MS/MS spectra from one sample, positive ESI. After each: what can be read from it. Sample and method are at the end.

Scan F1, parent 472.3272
[159.0652 : 100 "C7H11O4+"; 395.2792 : 58 "C23H39O5+"; 279.2320 : 41 "C18H31O2+"; 95.0855 : 22 "C7H11+"; 81.0699 : 17 "C6H9+"; 109.1012 : 14 "C8H13+"; 396.2828 : 13; 67.0544 : 10 "C5H7+"; 375.1718 : 9; 123.1169 : 8 "C9H15+"; 57.0338 : 7 "C3H5O+"; 280.2357 : 6; 121.1012 : 6 "C9H13+"; 160.0688 : 6; 69.0700 : 6 "C5H9+"; 139.1118 : 6 "C9H15O+"; 57.0702 : 5 "C4H9+"; 261.2215 : 5 "C18H29O+"]
Annotation: Tentative composition C25H46NO7+. Another ion of the same compound would help confirm this. Confidence 0.87. RT = 8.1 min

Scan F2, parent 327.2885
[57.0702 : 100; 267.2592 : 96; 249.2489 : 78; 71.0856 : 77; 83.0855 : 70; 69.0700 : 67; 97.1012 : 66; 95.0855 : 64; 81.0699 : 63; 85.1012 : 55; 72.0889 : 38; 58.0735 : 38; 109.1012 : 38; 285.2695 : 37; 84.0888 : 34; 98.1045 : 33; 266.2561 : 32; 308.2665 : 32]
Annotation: Low-mass fragments fit 109.1012 C8H13+, 97.1012 C7H13+, 95.0855 C7H11+, 85.1012 C6H13+, 83.0855 C6H11+, 81.0699 C6H9+, 71.0856 C5H11+, 69.0700 C5H9+, 57.0702 C4H9+. RT = 8.2 min

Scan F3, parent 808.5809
[146.9817 : 100 "C2H5NaO4P+"; 184.0733 : 77; 86.0964 : 48 "C5H12N+"; 808.5813 : 30 "C44H84NNaO8P+ precursor"; 625.5154 : 27; 749.5071 : 22 "C41H75NaO8P+"; 626.5188 : 10; 95.0855 : 9 "C7H11+"; 603.5342 : 8; 81.0699 : 8 "C6H9+"; 750.5103 : 7; 67.0543 : 6 "C5H7+"; 57.0702 : 4 "C4H9+"; 71.0856 : 4 "C5H11+"; 109.1012 : 4 "C8H13+"; 71.0730 : 4; 124.9998 : 4; 624.5024 : 3]
Annotation: Tentative composition C44H84NNaO8P+. Class: Glycerophospholipids. Confidence 0.77. RT = 8.2 min

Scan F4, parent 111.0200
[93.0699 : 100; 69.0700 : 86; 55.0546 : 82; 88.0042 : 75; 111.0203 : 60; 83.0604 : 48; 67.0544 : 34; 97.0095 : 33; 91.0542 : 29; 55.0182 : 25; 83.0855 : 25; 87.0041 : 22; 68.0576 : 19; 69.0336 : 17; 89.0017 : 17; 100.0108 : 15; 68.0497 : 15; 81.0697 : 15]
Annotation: Low-mass fragments fit 55.0182 C3H3O+. RT = 8.2 min

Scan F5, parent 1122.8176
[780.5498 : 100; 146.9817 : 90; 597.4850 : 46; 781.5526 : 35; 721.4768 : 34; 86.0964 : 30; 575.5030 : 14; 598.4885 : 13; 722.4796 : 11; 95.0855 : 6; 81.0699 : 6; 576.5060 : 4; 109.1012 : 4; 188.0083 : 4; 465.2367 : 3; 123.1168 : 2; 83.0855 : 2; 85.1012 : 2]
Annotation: Low-mass fragments fit 95.0855 C7H11+, 86.0964 C5H12N+, 81.0699 C6H9+. RT = 8.2 min

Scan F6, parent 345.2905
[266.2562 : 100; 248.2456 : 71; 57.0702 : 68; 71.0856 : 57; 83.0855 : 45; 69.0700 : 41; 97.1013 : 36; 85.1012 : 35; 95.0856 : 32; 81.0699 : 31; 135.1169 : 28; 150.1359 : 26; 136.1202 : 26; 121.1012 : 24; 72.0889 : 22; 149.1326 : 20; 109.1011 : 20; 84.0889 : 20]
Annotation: Low-mass fragments fit 149.1326 C11H17+, 135.1169 C10H15+, 121.1012 C9H13+, 109.1011 C8H13+, 97.1013 C7H13+, 95.0856 C7H11+, 85.1012 C6H13+, 83.0855 C6H11+, 81.0699 C6H9+, 71.0856 C5H11+, 69.0700 C5H9+, 57.0702 C4H9+. RT = 8.2 min

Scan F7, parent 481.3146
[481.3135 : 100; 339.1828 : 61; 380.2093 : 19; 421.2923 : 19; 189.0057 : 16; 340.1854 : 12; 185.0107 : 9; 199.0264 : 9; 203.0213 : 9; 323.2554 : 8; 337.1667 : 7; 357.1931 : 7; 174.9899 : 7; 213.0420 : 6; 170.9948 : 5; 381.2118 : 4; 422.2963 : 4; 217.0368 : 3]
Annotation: Tentative composition C25H46NaO7+. This scan alone may not settle the call. RT = 8.2 min

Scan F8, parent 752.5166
[146.9817 : 100 "C2H5NaO4P+"; 86.0964 : 46 "C5H12N+"; 569.4523 : 31; 752.5179 : 29 "C40H76NNaO8P+ precursor"; 693.4440 : 24 "C37H67NaO8P+"; 547.4723 : 10 "C35H63O4+"; 95.0855 : 10 "C7H11+"; 570.4562 : 10; 81.0699 : 9 "C6H9+"; 694.4476 : 8; 67.0543 : 6 "C5H7+"; 57.0702 : 6 "C4H9+"; 71.0856 : 6 "C5H11+"; 109.1012 : 5 "C8H13+"; 71.0730 : 4; 69.0700 : 4; 188.0083 : 4; 85.1012 : 3]
Annotation: C40H76NNaO8P+; most likely C40H76NO8P as [M+Na]+. No structure assigned. Class: Glycerophospholipids. Confidence 0.86. RT = 8.2 min

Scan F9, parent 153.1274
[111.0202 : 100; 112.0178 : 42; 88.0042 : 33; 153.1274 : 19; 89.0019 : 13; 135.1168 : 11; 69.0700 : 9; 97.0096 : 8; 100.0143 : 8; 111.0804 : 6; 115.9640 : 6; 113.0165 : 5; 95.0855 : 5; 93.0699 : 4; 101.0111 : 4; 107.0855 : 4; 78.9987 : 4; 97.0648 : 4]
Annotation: C10H17O+; most likely C10H16O as [M+H]+. No structure assigned. Much of the strong signal is not assigned to this ion. RT = 8.2 min

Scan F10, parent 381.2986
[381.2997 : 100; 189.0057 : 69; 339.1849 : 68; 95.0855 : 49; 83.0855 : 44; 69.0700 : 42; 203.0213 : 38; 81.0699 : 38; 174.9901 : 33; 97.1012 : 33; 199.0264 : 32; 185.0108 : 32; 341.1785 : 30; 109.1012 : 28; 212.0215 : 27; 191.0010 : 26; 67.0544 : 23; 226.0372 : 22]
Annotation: Composition C23H41O4+; not identified further. This scan alone may not settle the call. Much of the strong signal is not assigned to this ion. RT = 8.2 min

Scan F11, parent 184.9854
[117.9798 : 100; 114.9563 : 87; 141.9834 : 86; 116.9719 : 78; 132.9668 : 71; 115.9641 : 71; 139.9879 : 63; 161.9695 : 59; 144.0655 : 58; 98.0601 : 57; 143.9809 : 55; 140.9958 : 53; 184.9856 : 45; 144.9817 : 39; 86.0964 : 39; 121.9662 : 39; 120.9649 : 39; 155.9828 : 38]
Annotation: Reads as inorganic or metal-containing ion. This scan alone may not settle the call. Confidence 0.78. RT = 8.3 min

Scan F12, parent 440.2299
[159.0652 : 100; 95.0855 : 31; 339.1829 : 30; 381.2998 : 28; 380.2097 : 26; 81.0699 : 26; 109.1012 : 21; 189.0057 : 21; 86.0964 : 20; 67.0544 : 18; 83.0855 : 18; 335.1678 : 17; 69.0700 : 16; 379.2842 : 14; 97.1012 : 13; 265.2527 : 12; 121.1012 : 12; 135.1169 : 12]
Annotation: Precursor loses C2H4O2 to 380.2097. Low-mass fragments fit 159.0652 C7H11O4+, 135.1169 C10H15+, 121.1012 C9H13+, 109.1012 C8H13+, 97.1012 C7H13+, 95.0855 C7H11+, 86.0964 C5H12N+, 83.0855 C6H11+, 81.0699 C6H9+, 69.0700 C5H9+, 67.0544 C5H7+. RT = 8.3 min

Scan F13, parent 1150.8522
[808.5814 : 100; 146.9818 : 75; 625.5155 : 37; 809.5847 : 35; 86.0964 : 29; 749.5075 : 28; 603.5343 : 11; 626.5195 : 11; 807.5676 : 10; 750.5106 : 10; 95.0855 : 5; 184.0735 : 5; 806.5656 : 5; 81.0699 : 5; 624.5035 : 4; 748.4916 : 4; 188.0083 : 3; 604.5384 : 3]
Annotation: Low-mass fragments fit 95.0855 C7H11+, 86.0964 C5H12N+. RT = 8.3 min

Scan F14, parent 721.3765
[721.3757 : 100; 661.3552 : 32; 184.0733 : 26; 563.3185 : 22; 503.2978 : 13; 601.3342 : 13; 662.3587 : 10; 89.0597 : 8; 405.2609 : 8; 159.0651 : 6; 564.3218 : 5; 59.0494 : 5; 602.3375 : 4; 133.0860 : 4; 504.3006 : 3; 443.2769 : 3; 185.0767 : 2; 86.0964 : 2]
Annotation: Precursor loses C2H4O2 to 661.3552. Low-mass fragments fit 133.0860 C6H13O3+, 89.0597 C4H9O2+, 86.0964 C5H12N+, 59.0494 C3H7O+. Often a marker: 89.0597 (polyethylene glycol unit); isomers are possible. RT = 8.3 min

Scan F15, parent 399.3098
[117.0546 : 100 "C5H9O3+"; 381.2998 : 56 "C23H41O4+"; 339.2894 : 35 "C21H39O3+"; 83.0855 : 34 "C6H11+"; 95.0856 : 32 "C7H11+"; 69.0700 : 29 "C5H9+"; 97.1012 : 28 "C7H13+"; 81.0699 : 27 "C6H9+"; 57.0338 : 26 "C3H5O+"; 265.2527 : 21 "C18H33O+"; 109.1012 : 20 "C8H13+"; 57.0702 : 17 "C4H9+"; 121.1012 : 16 "C9H13+"; 85.1012 : 15 "C6H13+"; 67.0544 : 15 "C5H7+"; 135.1169 : 15 "C10H15+"; 382.3032 : 13; 55.0546 : 11 "C4H7+"]
Annotation: Tentative composition C23H43O5+. RT = 8.4 min

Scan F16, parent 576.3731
[159.0652 : 100 "C7H11O4+"; 397.2946 : 23 "C23H41O5+"; 379.2843 : 20 "C23H39O4+"; 499.3268 : 17 "C27H47O8+"; 263.2371 : 13 "C18H31O+"; 95.0855 : 9 "C7H11+"; 81.0699 : 8 "C6H9+"; 245.2265 : 8 "C18H29+"; 117.0546 : 7 "C5H9O3+"; 118.0863 : 7; 109.1013 : 6 "C8H13+"; 160.0686 : 5; 398.2982 : 5; 57.0338 : 5 "C3H5O+"; 500.3302 : 4; 83.0855 : 4 "C6H11+"; 67.0544 : 4 "C5H7+"; 72.0808 : 4]
Annotation: [M+NH4]+ of C29H50O10; a weak lead is 2,3-diacetyloxypropyl 9,10-diacetyloxyoctadecanoate, CCCCCCCCC(OC(C)=O)C(CCCCCCCC(=O)OCC(COC(C)=O)OC(C)=O)OC(C)=O or something close to it. Confidence 0.50. RT = 8.4 min.
Possible structures for C29H50O10 [M+NH4]+ (probability): 2,3-diacetyloxypropyl 9,10-diacetyloxyoctadecanoate, CCCCCCCCC(OC(C)=O)C(CCCCCCCC(=O)OCC(COC(C)=O)OC(C)=O)OC(C)=O, p=0.11; 1,3-diacetyloxypropan-2-yl 9,10-diacetyloxyoctadecanoate, CCCCCCCCC(OC(C)=O)C(CCCCCCCC(=O)OC(COC(C)=O)COC(C)=O)OC(C)=O, p=0.03; other, p=0.86

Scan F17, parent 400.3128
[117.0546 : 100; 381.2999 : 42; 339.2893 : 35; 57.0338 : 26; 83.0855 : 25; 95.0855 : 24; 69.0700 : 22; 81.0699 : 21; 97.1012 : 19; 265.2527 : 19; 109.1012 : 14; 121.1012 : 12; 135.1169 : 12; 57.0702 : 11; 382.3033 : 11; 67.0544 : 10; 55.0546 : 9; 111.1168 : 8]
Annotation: Tentative composition C23H43O5+. RT = 8.4 min

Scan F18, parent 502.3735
[159.0652 : 100 "C7H11O4+"; 381.2995 : 81 "C23H41O4+"; 117.0546 : 66 "C5H9O3+"; 86.0964 : 36; 160.0684 : 21; 398.2982 : 21; 339.2896 : 21 "C21H39O3+"; 397.2950 : 20 "C23H41O5+"; 382.3027 : 19; 81.0699 : 16 "C6H9+"; 95.0855 : 16 "C7H11+"; 83.0855 : 11 "C6H11+"; 109.1015 : 11 "C8H13+"; 163.0155 : 11; 57.0338 : 10 "C3H5O+"; 69.0699 : 10 "C5H9+"; 57.0702 : 10 "C4H9+"; 97.1011 : 9 "C7H13+"]
Annotation: Tentative composition C27H52NO7+. Confidence 0.69. RT = 8.4 min

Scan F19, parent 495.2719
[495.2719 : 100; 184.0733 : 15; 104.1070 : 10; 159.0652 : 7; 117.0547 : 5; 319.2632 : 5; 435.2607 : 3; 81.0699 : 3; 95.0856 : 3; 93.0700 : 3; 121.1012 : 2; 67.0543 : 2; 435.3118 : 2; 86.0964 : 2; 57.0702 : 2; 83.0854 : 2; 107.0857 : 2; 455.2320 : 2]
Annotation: Low-mass fragments fit 159.0652 C7H11O4+, 121.1012 C9H13+, 117.0547 C5H9O3+, 107.0857 C8H11+, 104.1070 C5H14NO+, 95.0856 C7H11+, 93.0700 C7H9+, 86.0964 C5H12N+, 83.0854 C6H11+, 81.0699 C6H9+, 67.0543 C5H7+, 57.0702 C4H9+. Often a marker: 104.1070 (choline); isomers are possible. RT = 8.4 min

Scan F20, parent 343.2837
[265.2524 : 100 "C18H33O+"; 247.2421 : 70 "C18H31+"; 57.0702 : 65 "C4H9+"; 71.0856 : 59 "C5H11+"; 83.0855 : 54 "C6H11+"; 97.1012 : 50 "C7H13+"; 95.0855 : 50 "C7H11+"; 135.1168 : 49 "C10H15+"; 69.0700 : 48 "C5H9+"; 85.1012 : 42 "C6H13+"; 81.0699 : 41 "C6H9+"; 121.1012 : 38 "C9H13+"; 149.1326 : 37 "C11H17+"; 109.1012 : 30 "C8H13+"; 163.1481 : 27 "C12H19+"; 139.1119 : 26 "C9H15O+"; 107.0855 : 22 "C8H11+"; 97.0648 : 22 "C6H9O+"]
Annotation: [M+H]+ of C20H38O4; a weak lead is 9-acetyloxyoctadecanoic acid, CCCCCCCCCC(CCCCCCCC(=O)O)OC(C)=O or something close to it. Class: Fatty Acyls. Confidence 0.52. RT = 8.4 min.
Possible structures for C20H38O4 [M+H]+ (probability): 9-acetyloxyoctadecanoic acid, CCCCCCCCCC(CCCCCCCC(=O)O)OC(C)=O, p=0.05; 12-acetyloxyoctadecanoic acid, CCCCCCC(CCCCCCCCCCC(=O)O)OC(C)=O, p=0.05; 8-acetyloxyoctadecanoic acid, CCCCCCCCCCC(CCCCCCC(=O)O)OC(C)=O, p=0.05; 10-acetyloxyoctadecanoic acid, CCCCCCCCC(CCCCCCCCC(=O)O)OC(C)=O, p=0.03; other, p=0.82

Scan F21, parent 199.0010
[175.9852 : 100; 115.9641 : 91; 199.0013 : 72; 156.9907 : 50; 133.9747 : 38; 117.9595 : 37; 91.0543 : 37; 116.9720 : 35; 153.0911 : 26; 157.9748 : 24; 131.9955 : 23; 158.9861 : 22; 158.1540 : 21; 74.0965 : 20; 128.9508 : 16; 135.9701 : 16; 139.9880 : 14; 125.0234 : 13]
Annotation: Precursor loses C2H2O to 156.9907. RT = 8.4 min

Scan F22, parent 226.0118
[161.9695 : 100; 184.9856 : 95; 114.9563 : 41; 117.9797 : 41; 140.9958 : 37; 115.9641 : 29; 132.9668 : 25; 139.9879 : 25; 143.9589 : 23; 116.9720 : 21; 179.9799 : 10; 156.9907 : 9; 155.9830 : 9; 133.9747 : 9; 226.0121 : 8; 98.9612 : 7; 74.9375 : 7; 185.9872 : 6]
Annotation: Reads as inorganic or metal-containing ion. Confidence 0.80. RT = 8.4 min

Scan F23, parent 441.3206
[159.0652 : 100 "C7H11O4+"; 381.2998 : 58 "C23H41O4+"; 95.0855 : 32 "C7H11+"; 265.2527 : 27 "C18H33O+"; 81.0699 : 24 "C6H9+"; 83.0855 : 24 "C6H11+"; 69.0700 : 21 "C5H9+"; 97.1012 : 20 "C7H13+"; 109.1012 : 19 "C8H13+"; 121.1012 : 16 "C9H13+"; 382.3033 : 14; 135.1168 : 13 "C10H15+"; 67.0544 : 13 "C5H7+"; 57.0702 : 10 "C4H9+"; 117.0546 : 10 "C5H9O3+"; 55.0546 : 9 "C4H7+"; 247.2421 : 8 "C18H31+"; 57.0338 : 8 "C3H5O+"]
Annotation: C25H45O6+; most likely C25H44O6 as [M+H]+. No structure assigned. Class: Glycerolipids. Confidence 0.98. RT = 8.4 min

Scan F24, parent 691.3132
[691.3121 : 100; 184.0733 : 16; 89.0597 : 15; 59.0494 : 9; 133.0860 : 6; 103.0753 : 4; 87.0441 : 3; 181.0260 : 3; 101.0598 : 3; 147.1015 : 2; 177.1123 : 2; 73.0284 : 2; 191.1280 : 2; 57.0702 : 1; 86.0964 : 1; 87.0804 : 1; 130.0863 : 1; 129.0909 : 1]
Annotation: Low-mass fragments fit 147.1015 C7H15O3+, 133.0860 C6H13O3+, 130.0863 C6H12NO2+, 129.0909 C7H13O2+, 103.0753 C5H11O2+, 101.0598 C5H9O2+, 89.0597 C4H9O2+, 87.0804 C5H11O+, 87.0441 C4H7O2+, 86.0964 C5H12N+, 73.0284 C3H5O2+, 59.0494 C3H7O+, 57.0702 C4H9+. Often a marker: 133.0860 (polyethylene glycol unit), 89.0597 (polyethylene glycol unit); isomers are possible. RT = 8.5 min

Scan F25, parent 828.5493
[146.9817 : 100 "C2H5NaO4P+"; 645.4844 : 66; 86.0964 : 65 "C5H12N+"; 184.0733 : 62; 769.4764 : 37 "C43H71NaO8P+"; 828.5503 : 35 "C46H80NNaO8P+ precursor"; 646.4882 : 23; 770.4798 : 14; 81.0699 : 9 "C6H9+"; 67.0544 : 8 "C5H7+"; 95.0855 : 7 "C7H11+"; 89.0597 : 7; 91.0542 : 6 "C7H7+"; 71.0730 : 5; 623.5032 : 5; 93.0699 : 5 "C7H9+"; 337.2733 : 5 "C21H37O3+"; 185.0770 : 4]
Annotation: C46H80NNaO8P+; most likely C46H80NO8P as [M+Na]+. No structure assigned. Class: Glycerophospholipids. Confidence 0.84. RT = 8.5 min

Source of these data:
Source: Baboon
MS platform: Q Exactive
Study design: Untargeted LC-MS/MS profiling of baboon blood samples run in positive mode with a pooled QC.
Preparation in this study: Polar C18 column, positive polarity, Q Exactive Plus, data-dependent MS2.
Material: blood
Method: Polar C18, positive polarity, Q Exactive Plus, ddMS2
Study: UTEP Baboon Blood Polar-C18 Positive-Polarity QExactivePlus ddMS2
Repository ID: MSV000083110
